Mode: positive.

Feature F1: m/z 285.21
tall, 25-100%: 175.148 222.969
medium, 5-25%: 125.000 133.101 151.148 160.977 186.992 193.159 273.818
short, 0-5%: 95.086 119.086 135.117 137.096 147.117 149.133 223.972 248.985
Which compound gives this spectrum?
Fragments with one fitting formula: 151.148 C11H19+. Observed at 19.0 min.

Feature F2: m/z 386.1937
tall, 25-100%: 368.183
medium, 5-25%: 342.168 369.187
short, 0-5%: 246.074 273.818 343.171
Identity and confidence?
Not annotated. Observed at 19.3 min.

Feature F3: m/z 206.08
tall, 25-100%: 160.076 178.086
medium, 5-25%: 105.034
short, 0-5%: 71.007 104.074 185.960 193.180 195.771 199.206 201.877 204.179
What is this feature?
Unassigned. Observed at 19.8 min.

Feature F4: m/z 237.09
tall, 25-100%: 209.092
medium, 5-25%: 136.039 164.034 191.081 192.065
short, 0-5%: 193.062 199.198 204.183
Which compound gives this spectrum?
Reads as calcium adduct ion (CaC10H17N2O2+). Observed at 20.1 min.

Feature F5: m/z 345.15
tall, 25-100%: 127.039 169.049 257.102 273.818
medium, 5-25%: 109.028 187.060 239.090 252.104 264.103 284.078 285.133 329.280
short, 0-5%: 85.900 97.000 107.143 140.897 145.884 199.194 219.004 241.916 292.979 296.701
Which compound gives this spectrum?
Fragments with one fitting formula: 127.039 C6H7O3+, 109.028 C6H5O2+. Observed at 20.3 min.

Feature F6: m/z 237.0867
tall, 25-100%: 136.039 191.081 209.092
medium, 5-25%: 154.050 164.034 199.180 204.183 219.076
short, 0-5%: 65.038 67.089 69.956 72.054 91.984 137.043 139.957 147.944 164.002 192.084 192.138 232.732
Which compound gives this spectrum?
Fragments with one fitting formula: 154.050 C7H8NO3+. Observed at 20.7 min.

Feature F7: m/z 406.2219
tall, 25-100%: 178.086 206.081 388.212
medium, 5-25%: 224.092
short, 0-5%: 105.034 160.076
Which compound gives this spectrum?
Unknown. Observed at 20.9 min.

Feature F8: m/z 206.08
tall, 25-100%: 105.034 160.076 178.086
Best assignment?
Not annotated. Observed at 20.9 min.

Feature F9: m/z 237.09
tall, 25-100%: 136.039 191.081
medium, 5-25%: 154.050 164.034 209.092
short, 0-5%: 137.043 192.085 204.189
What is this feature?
Reads as calcium adduct ion (CaC10H17N2O2+). Observed at 21.2 min.

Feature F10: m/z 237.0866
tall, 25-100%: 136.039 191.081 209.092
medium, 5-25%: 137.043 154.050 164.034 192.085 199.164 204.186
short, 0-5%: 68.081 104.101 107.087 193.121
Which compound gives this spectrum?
Fragments with one fitting formula: 154.050 C7H8NO3+. Observed at 21.3 min.

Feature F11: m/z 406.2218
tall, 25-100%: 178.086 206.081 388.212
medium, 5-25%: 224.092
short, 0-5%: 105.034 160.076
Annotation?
Unknown. Observed at 21.4 min.

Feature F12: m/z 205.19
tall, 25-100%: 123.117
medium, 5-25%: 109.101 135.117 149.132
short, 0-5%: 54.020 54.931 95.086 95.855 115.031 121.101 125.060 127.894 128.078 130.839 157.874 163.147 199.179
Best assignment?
Not annotated. Observed at 22.2 min.

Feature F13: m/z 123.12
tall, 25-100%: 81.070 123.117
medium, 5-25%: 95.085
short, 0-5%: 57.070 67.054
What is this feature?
No annotation. Observed at 22.2 min.

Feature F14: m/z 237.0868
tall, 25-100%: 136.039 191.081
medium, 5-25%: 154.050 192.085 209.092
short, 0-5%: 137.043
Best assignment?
Fragments with one fitting formula: 154.050 C7H8NO3+. Observed at 22.5 min.

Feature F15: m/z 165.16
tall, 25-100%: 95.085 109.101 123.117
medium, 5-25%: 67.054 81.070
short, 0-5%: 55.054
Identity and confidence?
Unassigned. Observed at 23.6 min.

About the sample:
Study organism: Bacteria
Mass spectrometer: LTQ Orbitrap
Preparation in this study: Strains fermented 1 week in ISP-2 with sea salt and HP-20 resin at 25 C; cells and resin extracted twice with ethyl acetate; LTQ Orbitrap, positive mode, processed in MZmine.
Method: LTQ Orbitrap positive mode
Strain: isolate KP044
Material: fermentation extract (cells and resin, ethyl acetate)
Medium: ISP-2 broth with sea salt
Dataset: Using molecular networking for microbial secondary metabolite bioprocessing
